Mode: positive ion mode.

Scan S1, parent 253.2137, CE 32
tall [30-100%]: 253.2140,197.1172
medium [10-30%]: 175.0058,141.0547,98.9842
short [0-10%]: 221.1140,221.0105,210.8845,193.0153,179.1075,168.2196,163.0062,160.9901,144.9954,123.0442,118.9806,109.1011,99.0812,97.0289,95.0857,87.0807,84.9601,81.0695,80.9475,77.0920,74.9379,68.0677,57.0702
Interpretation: Fragments with one fitting formula: 87.0807 C5H11O+, 57.0702 C4H9+. RT 937 s.

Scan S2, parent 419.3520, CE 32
tall [30-100%]: 107.0493 [C7H7O+]
medium [10-30%]: 149.0598 [C9H9O2+]
short [0-10%]: 149.0239,121.0642 [C8H9O+],71.0856 [C5H11+],57.0699 [C4H9+]
Interpretation: Ion C27H47O3+, likely [M+H]+ of C27H46O3; structure open. Likely class: Fatty Acyls. The spectrum may be mixed. RT 938 s.
Structure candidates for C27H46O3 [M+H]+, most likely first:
  octadecyl 3-(4-hydroxyphenyl)propanoate, CCCCCCCCCCCCCCCCCCOC(=O)CCc1ccc(O)cc1, p=0.29
  something else, p=0.71

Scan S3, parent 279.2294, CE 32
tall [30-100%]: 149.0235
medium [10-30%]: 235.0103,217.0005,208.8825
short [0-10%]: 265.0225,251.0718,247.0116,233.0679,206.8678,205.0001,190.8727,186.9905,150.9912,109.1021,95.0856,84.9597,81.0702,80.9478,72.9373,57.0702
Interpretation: Fragments with one fitting formula: 57.0702 C4H9+. The spectrum may be mixed. RT 938 s.

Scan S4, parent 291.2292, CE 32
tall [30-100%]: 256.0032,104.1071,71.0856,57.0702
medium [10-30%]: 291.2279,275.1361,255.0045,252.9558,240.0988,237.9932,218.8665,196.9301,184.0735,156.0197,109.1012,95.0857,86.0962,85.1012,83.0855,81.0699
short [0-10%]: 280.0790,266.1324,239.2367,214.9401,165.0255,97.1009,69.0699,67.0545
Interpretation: Fragments with one fitting formula: 109.1012 C8H13+, 104.1071 C5H14NO+, 97.1009 C7H13+, 95.0857 C7H11+, 86.0962 C5H12N+, 85.1012 C6H13+, 83.0855 C6H11+, 81.0699 C6H9+, 71.0856 C5H11+, 69.0699 C5H9+, 67.0545 C5H7+, 57.0702 C4H9+. Commonly read as 104.1071 (choline), though other structures fit. The spectrum may be mixed. RT 939 s.

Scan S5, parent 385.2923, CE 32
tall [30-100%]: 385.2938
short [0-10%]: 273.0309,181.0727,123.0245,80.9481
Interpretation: Composition C20H42NaO5+; not identified further. Another ion of the same compound would help confirm this. RT 940 s.

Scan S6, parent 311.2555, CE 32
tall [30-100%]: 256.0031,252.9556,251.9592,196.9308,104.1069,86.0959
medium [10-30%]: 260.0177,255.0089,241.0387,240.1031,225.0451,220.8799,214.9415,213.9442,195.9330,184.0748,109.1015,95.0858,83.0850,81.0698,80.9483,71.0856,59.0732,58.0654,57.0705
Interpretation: Fragments with one fitting formula: 109.1015 C8H13+, 104.1069 C5H14NO+, 95.0858 C7H11+, 86.0959 C5H12N+, 83.0850 C6H11+, 81.0698 C6H9+, 71.0856 C5H11+, 58.0654 C3H8N+, 57.0705 C4H9+. Commonly read as 104.1069 (choline), though other structures fit. RT 940 s.

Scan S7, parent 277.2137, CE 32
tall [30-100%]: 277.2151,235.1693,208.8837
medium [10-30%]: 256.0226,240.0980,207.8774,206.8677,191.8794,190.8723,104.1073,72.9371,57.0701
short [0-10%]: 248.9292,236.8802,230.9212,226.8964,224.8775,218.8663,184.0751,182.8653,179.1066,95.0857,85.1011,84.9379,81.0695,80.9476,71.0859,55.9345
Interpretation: Tentative composition C18H29O2+. The spectrum may be mixed. RT 941 s.

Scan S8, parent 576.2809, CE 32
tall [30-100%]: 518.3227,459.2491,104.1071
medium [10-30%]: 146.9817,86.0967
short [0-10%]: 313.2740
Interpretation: Fragments with one fitting formula: 104.1071 C5H14NO+, 86.0967 C5H12N+. Commonly read as 104.1071 (choline), though other structures fit. RT 941 s.

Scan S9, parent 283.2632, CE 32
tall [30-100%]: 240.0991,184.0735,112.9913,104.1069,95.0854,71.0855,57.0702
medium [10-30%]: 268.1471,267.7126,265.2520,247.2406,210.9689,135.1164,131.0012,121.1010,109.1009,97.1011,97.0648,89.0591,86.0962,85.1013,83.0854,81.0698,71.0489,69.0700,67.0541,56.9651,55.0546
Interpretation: Fragments with one fitting formula: 109.1009 C8H13+, 97.1011 C7H13+, 97.0648 C6H9O+, 95.0854 C7H11+, 85.1013 C6H13+, 83.0854 C6H11+, 81.0698 C6H9+, 71.0855 C5H11+, 71.0489 C4H7O+, 69.0700 C5H9+, 67.0541 C5H7+, 57.0702 C4H9+, 55.0546 C4H7+. The spectrum may be mixed. RT 941 s.

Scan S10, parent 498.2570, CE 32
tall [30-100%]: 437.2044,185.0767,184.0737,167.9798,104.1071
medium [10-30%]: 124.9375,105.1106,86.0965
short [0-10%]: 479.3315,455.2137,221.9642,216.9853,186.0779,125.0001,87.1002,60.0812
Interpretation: Fragments with one fitting formula: 104.1071 C5H14NO+, 86.0965 C5H12N+. Commonly read as 104.1071 (choline), though other structures fit. The spectrum may be mixed. RT 942 s.

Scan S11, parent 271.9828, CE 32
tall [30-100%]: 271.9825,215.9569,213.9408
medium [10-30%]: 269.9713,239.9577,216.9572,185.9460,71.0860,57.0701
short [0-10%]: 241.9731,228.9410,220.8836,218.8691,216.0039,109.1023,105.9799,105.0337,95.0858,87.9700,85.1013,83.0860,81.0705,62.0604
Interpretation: Reads as inorganic or metal-containing ion. The spectrum may be mixed. RT 943 s.

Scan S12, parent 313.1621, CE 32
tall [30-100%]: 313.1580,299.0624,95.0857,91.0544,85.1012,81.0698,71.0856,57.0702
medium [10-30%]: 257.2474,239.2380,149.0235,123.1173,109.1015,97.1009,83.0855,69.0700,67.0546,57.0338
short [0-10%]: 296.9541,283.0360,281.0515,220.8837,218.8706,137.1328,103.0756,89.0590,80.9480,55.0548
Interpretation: Reads as siloxane background ion. A better scan would help confirm this. The spectrum may be mixed. RT 943 s.

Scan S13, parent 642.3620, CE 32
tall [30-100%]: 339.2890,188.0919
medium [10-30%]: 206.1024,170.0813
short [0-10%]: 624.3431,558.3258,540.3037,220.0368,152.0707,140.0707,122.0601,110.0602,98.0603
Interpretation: Ranked ion formulas (unconfirmed): C29H57NO12P+, score 0.59. The first would be C29H56NO12P as [M+H]+. Assuming C29H57NO12P+: fragments: 339.2890 C21H39O3+, 220.0368 C7H11NO5P+, 206.1024 C8H16NO5+, 188.0919 C8H14NO4+, 170.0813 C8H12NO3+, 152.0707 C8H10NO2+, 140.0707 C7H10NO2+, 122.0601 C7H8NO+, 110.0602 C6H8NO+, 98.0603 C5H8NO+. RT 944 s.

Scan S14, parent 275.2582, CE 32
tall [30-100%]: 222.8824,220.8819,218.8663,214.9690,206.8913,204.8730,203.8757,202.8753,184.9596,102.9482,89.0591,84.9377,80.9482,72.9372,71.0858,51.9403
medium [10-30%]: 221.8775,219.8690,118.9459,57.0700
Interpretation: Tentative composition C16H35O3+. A better scan would help confirm this. The spectrum may be mixed. RT 944 s.

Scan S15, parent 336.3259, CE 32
tall [30-100%]: 319.2997 [C22H39O+ (loss of NH3)],301.2880,290.9608,220.8842,218.8678,109.1018 [C8H13+],97.1015 [C7H13+],95.0859 [C7H11+],83.0856 [C6H11+],81.0700 [C6H9+],69.0700 [C5H9+]
medium [10-30%]: 308.9721,202.8744,163.1470,161.1327 [C12H17+],149.1334 [C11H17+],147.1168 [C11H15+],137.1322 [C10H17+],135.1168 [C10H15+],133.1010 [C10H13+],123.1169 [C9H15+],121.1012 [C9H13+],114.0917 [C6H12NO+],111.1172 [C8H15+],105.0700 [C8H9+],67.0544 [C5H7+],57.0701 [C4H9+],55.0546 [C4H7+]
Interpretation: A weak lead: FA 22:2 amide, C22H41NO, [M+H]+. The spectrum may be mixed. RT 945 s.

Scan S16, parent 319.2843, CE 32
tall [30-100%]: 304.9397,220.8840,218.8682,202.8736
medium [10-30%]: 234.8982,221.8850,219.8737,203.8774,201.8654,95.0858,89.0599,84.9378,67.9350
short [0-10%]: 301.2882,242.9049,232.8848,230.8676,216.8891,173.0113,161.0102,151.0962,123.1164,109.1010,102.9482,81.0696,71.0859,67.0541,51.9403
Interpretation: Tentative composition C18H39O4+. The call may need more than this one scan. Much of the strong signal is not assigned to this ion. The spectrum may be mixed. RT 946 s.

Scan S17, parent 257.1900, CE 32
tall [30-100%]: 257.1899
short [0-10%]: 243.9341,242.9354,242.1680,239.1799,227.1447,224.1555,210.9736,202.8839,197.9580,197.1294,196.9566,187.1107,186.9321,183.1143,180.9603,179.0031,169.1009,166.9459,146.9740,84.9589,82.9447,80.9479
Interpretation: Tentative composition C18H25O+. The spectrum may be mixed. RT 946 s.

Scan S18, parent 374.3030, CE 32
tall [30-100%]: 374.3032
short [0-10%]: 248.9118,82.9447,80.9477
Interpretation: Composition C22H41NNaO2+; not identified further. Another ion of the same compound would help confirm this. RT 947 s.

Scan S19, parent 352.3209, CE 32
tall [30-100%]: 335.2946 [C22H39O2+ (loss of NH3)],109.1017 [C8H13+],95.0855 [C7H11+],81.0701 [C6H9+]
medium [10-30%]: 323.9570,317.2848 [C22H37O+ (loss of H2O + NH3)],305.9430,221.8850,219.8687,203.8735,202.8713,141.1274 [C9H17O+],137.1329 [C10H17+],123.1179 [C9H15+],121.1016 [C9H13+],97.1008 [C7H13+],83.0854 [C6H11+],80.9476,71.0855 [C5H11+],69.0699 [C5H9+],67.0545 [C5H7+],57.0700 [C4H9+]
short [0-10%]: 335.2097,220.8812,195.1738 [C13H23O+],161.1331 [C12H17+],135.1170 [C10H15+],93.0703 [C7H9+]
Interpretation: Ion C22H42NO2+, likely [M+NH4]+ of C22H38O2; structure open. Likely class: Fatty Acyls. RT 947 s.

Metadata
Organism or sample type: Homo sapiens
Mass spectrometer: Thermo Q Exactive HF-X Orbitrap
Clinical group: low semen quality
Material: seminal plasma
Birth outcome: Not-live birth
Run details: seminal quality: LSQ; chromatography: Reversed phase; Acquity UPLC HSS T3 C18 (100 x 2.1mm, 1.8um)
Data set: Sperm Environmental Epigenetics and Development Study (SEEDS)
